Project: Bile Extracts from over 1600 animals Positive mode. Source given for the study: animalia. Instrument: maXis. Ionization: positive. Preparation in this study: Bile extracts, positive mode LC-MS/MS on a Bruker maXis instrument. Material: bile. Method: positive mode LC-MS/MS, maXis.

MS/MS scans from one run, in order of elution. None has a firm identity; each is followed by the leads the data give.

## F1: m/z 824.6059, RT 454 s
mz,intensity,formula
149.1289,11,
161.1301,12,
184.0729,29,
185.0792,6,
201.1616,20,C15H21+
216.1852,8,
252.1578,8,C14H22NO3+
306.2007,7,
319.2332,8,
321.2573,14,C24H33+
332.2320,6,
339.2633,21,
340.2746,8,
357.2751,30,C24H37O2+
412.2867,7,
414.2074,10,
414.2952,100,
415.2948,36,C30H39O+
Annotation?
Ion C50H82NO8+, likely [M+H]+ of C50H81NO8; structure open. Class: Steroids and steroid derivatives. A better scan would help confirm this.
Candidates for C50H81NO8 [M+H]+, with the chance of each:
- CC(CCC(=O)OC1CCC2(C)C(C1)CC(O)C1C2CCC2(C)C(C(C)CCC(=O)NCC(=O)O)CCC12)C1CCC2C3C(O)CC4CC(O)CCC4(C)C3CCC12C (in silico): 14%
- CC(CCC(=O)OC1CCC2(C)C(C1)CC(O)C1C2CCC2(C)C(C(C)CCC(=O)NCC(=O)O)CCC12)C1CCC2C3CC(O)C4CC(O)CCC4(C)C3CCC12C (in silico): 6%
- not listed: 80%

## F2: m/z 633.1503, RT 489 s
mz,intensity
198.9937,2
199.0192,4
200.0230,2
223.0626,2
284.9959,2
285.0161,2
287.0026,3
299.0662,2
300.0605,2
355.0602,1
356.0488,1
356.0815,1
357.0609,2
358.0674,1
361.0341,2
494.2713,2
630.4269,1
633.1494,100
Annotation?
Likely siloxane background ion. A better scan would help confirm this.

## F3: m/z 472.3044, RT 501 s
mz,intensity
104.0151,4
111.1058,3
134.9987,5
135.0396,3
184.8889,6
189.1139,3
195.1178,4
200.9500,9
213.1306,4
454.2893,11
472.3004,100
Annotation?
Ion formula probably C26H43NNaO5+. A better scan would help confirm this.

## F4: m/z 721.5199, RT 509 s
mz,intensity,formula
104.1056,2,
114.1033,1,
124.9998,2,
135.0017,2,
174.9554,2,
184.0390,8,C11H6NO2+
184.0720,57,C5H15NO4P+
185.0794,3,
226.9505,2,
244.9764,3,
303.2096,2,
303.2287,3,
353.1934,2,
378.9015,2,
414.2992,1,
661.4614,2,
718.5225,2,
721.5205,100,precursor
What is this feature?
Tentatively the lipid SM 36:6;O2 (C41H73N2O6P, [M+H]+). A better scan would help confirm this.

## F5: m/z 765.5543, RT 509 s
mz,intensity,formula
158.9592,2,C3N2O4P+
167.0517,2,
184.0715,42,C5H15NO4P+
185.0084,2,
185.0417,2,
185.0745,4,
191.1457,2,
200.9544,4,
226.9440,2,
246.0966,2,
327.2463,2,
344.9585,3,
357.2798,2,
464.2855,5,
494.2705,4,C26H41NO6P+
494.3142,2,
495.2960,3,C26H44N2O5P+
765.5484,100,precursor
Annotation?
Ion formula probably C43H78N2O7P+.

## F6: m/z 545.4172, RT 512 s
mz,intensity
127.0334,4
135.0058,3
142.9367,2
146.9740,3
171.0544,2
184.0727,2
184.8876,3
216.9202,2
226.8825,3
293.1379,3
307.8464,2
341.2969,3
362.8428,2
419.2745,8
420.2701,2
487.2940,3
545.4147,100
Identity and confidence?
Ion formula probably C32H58NaO5+. A better scan would help confirm this.

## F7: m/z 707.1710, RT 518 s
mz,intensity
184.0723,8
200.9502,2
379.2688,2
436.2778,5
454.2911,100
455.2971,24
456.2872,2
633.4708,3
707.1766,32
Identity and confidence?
Likely siloxane background ion. A better scan would help confirm this.

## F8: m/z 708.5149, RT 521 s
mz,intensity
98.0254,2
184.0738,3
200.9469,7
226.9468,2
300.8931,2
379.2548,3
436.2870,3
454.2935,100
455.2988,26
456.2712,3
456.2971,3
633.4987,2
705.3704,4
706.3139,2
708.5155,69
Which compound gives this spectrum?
Tentatively CCCCCCC=CCCCCCCCC(=O)OC1CCC2(C)C(CCC3C2CC(O)C2(C)C(C(C)CCC(=O)NCC(=O)O)CCC32)C1 or a related isomer (C42H71NO6, [M+Na]+). Class: Steroids and steroid derivatives.
Candidates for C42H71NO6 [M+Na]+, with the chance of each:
- CCCCCCC=CCCCCCCCC(=O)OC1CCC2(C)C(CCC3C2CC(O)C2(C)C(C(C)CCC(=O)NCC(=O)O)CCC32)C1: 67%
- CCCCCCC=CCCCCCCCC(=O)OC1CC2C(CCC3CC(O)CCC32C)C2CCC(C(C)CCC(=O)NCC(=O)O)C12C (in silico): 3%
- not listed: 30%

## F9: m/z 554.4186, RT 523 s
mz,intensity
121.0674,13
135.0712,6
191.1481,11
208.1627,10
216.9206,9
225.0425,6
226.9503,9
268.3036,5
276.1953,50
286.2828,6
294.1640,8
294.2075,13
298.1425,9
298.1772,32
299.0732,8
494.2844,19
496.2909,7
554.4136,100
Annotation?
Ion formula C33H57NNaO4+; adduct and structure open. A better scan would help confirm this.

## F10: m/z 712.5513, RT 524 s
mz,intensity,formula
149.1321,10,C11H17+
158.0811,19,C7H12NO3+
161.1300,8,
175.1473,13,C13H19+
177.1284,11,C12H17O+
189.1649,9,C14H21+
201.1618,39,C15H21+
202.1689,9,
215.1791,22,C16H23+
229.1858,7,
238.1404,13,
321.2544,24,C24H33+
322.2534,8,C23H32N+
339.2674,50,C24H35O+
340.2722,12,
414.2970,100,
415.2997,32,
416.3108,7,
Which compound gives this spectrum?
Tentatively CCCCCC=CCC=CCCCCCCCC(=O)OC1CCC2(C)C(CCC3C2CC(O)C2(C)C(C(C)CCC(=O)NCC(=O)O)CCC32)C1 or a related isomer (C44H73NO6, [M+H]+). Class: Steroids and steroid derivatives.
Candidates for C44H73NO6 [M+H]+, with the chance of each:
- CCCCCC=CCC=CCCCCCCCC(=O)OC1CCC2(C)C(CCC3C2CC(O)C2(C)C(C(C)CCC(=O)NCC(=O)O)CCC32)C1: 56%
- not listed: 44%

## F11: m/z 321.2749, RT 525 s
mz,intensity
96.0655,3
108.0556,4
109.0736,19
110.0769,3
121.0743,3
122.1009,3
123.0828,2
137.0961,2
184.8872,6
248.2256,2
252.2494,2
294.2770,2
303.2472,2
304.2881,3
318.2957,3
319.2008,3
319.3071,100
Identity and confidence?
Ion formula probably C19H38NaO2+. This ion alone may not settle the call. Much of the strong signal is not assigned to this ion.

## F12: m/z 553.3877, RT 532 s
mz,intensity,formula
158.9630,4,
184.8904,3,
226.9411,3,
263.2029,10,
264.1999,3,
313.1094,5,C13H22NaO5S+
313.1784,100,C15H30NaO3S+
314.1049,2,
314.1810,22,
315.1566,4,C14H28NaO4S+
315.1796,4,
354.2151,2,
494.2795,16,
495.3031,3,
497.2778,3,
498.2722,2,
550.6182,3,
553.3937,21,precursor
Which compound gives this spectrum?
Ion formula probably C30H58NaO5S+.
Candidates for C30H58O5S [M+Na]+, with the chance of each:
- Didodecyl 3,3'-sulphinylbispropionate, CCCCCCCCCCCCOC(=O)CC[S+]([O-])CCC(=O)OCCCCCCCCCCCC: 35%
- not listed: 65%

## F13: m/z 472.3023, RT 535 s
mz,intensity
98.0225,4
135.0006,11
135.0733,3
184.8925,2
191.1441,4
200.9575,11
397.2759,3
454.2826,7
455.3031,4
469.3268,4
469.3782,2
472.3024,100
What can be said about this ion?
Ion formula probably C26H43NNaO5+. A better scan would help confirm this.

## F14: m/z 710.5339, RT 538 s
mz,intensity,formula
379.2628,2,
436.2834,6,C26H39NNaO3+
454.2921,100,C26H41NNaO4+
455.2954,32,
456.3010,5,
635.5084,2,
710.5333,89,precursor
Which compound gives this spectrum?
Ion C42H73NNaO6+, likely [M+Na]+ of C42H73NO6; structure open. Class: Steroids and steroid derivatives. A better scan would help confirm this.
Candidates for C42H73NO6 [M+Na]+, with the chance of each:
- CCCCCCCCCCCCCCCC(=O)OC1CCC2(C)C(CCC3C2CC(O)C2(C)C(C(C)CCC(=O)NCC(=O)O)CCC32)C1: 32%
- CCCCCCCCCCCCCCCC(=O)OC1CCC2(C)C(C1)CC(O)C1C2CCC2(C)C(C(C)CCC(=O)NCC(=O)O)CCC12 (in silico): 9%
- CCCCCCCCCCCCCCCC(=O)OC1CC2CC(O)CCC2(C)C2CCC3(C)C(C(C)CCC(=O)NCC(=O)O)CCC3C12 (in silico): 3%
- not listed: 56%

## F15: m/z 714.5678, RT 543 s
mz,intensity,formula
147.1138,9,
158.0810,20,C7H12NO3+
175.1477,17,C13H19+
189.1634,9,C14H21+
201.1636,47,C15H21+
211.1492,9,C16H19+
215.1800,22,C16H23+
238.1443,10,C13H20NO3+
321.2532,19,
322.2547,10,
339.2661,41,C24H35O+
340.2706,12,
414.2395,10,
414.2981,100,C26H40NO3+
415.3058,27,C23H43O6+
454.2867,8,
455.3011,10,
711.5378,14,
Best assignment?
Ion C44H76NO6+, likely [M+H]+ of C44H75NO6; structure open. Class: Steroids and steroid derivatives.
Candidates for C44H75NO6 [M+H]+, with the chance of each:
- CCCCCCCCC=CCCCCCCCC(=O)OC1CCC2(C)C(CCC3C2CC(O)C2(C)C(C(C)CCC(=O)NCC(=O)O)CCC32)C1 (in silico): 14%
- not listed: 86%

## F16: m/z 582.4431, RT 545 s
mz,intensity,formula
135.0034,5,C5H4NaO3+
158.9516,6,
174.9495,4,
176.0699,5,C10H10NO2+
202.9898,5,
223.0495,6,
243.9263,4,
252.8781,10,
276.1327,4,
276.1899,19,C15H27NNaO2+
294.2057,5,
298.1815,27,C19H24NO2+
299.1939,8,
582.4465,100,precursor
What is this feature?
Ion formula probably C35H61NNaO4+. A better scan would help confirm this.

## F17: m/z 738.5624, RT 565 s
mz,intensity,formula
319.2590,4,C19H36NaO2+
327.2260,2,
379.2577,2,
436.2751,4,
437.2795,3,
454.2894,100,C26H41NNaO4+
455.2941,25,
456.2820,4,
738.5600,70,precursor
What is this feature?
Tentatively CCCCCCCCCCCCCCCCCC(=O)OC1CCC2(C)C(CCC3C2CC(O)C2(C)C(C(C)CCC(=O)NCC(=O)O)CCC32)C1 or a related isomer (C44H77NO6, [M+Na]+). Class: Steroids and steroid derivatives.
Candidates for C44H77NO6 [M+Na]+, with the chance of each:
- CCCCCCCCCCCCCCCCCC(=O)OC1CCC2(C)C(CCC3C2CC(O)C2(C)C(C(C)CCC(=O)NCC(=O)O)CCC32)C1: 35%
- CCCCCCCCCCCCCCCCCC(=O)OC1CCC2(C)C(C1)CC(O)C1C2CCC2(C)C(C(C)CCC(=O)NCC(=O)O)CCC12 (in silico): 6%
- not listed: 59%

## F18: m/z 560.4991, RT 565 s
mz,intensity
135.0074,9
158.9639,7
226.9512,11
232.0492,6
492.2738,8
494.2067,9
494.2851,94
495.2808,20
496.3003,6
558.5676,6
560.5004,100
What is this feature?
Ion formula probably C36H66NO3+. A better scan would help confirm this. Much of the strong signal is not assigned to this ion.

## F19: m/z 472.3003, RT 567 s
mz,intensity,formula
135.0047,9,C5H4NaO3+
158.9593,3,
200.9462,6,
204.0561,3,
454.2944,11,C26H41NNaO4+ (H2O lost)
472.2992,100,precursor
What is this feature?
[M+Na]+ of C26H43NO5; probably glycodeoxycholic acid, CC(CCC(=O)NCC(=O)O)C1CCC2C3CCC4CC(O)CCC4(C)C3CC(O)C12C or a near isomer. A better scan would help confirm this.
Candidates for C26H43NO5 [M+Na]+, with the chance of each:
- glycodeoxycholic acid, CC(CCC(=O)NCC(=O)O)C1CCC2C3CCC4CC(O)CCC4(C)C3CC(O)C12C: 8%
- Glycohyodeoxycholic acid, CC(CCC(=O)NCC(=O)O)C1CCC2C3CC(O)C4CC(O)CCC4(C)C3CCC12C: 5%
- CC(CCC(=O)NCC(=O)O)C1CCC2C3C(O)CC4CCCCC4(C)C3CC(O)C12C (in silico): 4%
- not listed: 83%

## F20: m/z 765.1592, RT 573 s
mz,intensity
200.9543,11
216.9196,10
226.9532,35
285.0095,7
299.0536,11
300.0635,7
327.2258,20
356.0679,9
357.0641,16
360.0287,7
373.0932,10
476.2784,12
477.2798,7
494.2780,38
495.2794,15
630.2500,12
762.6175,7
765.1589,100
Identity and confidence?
Likely siloxane background ion. A better scan would help confirm this.

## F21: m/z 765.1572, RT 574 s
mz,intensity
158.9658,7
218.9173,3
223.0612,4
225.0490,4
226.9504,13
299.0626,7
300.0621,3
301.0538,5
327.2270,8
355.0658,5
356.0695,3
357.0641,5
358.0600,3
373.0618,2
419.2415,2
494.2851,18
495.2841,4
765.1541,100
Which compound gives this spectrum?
Likely siloxane background ion. A better scan would help confirm this.

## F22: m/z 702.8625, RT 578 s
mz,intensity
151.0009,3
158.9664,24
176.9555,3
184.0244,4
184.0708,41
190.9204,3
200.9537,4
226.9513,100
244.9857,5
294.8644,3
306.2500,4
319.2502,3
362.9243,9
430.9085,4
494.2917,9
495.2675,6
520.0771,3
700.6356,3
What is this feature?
Probably not a sample metabolite as such: salt cluster ion, C7H14O21P2Na9+. A better scan would help confirm this.

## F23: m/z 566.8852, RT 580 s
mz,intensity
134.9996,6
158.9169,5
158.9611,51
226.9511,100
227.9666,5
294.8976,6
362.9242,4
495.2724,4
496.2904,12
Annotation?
Likely inorganic or metal-containing ion.

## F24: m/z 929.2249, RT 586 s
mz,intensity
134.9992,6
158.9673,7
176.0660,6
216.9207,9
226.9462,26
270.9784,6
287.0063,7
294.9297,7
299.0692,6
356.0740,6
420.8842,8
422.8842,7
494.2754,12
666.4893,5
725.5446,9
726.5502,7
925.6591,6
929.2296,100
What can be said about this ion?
Likely siloxane background ion. A better scan would help confirm this.

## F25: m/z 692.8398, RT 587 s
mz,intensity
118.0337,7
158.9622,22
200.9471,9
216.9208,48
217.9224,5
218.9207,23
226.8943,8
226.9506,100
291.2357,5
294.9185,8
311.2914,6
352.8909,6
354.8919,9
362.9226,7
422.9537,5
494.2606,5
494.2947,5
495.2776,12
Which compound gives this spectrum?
Likely inorganic or metal-containing ion.
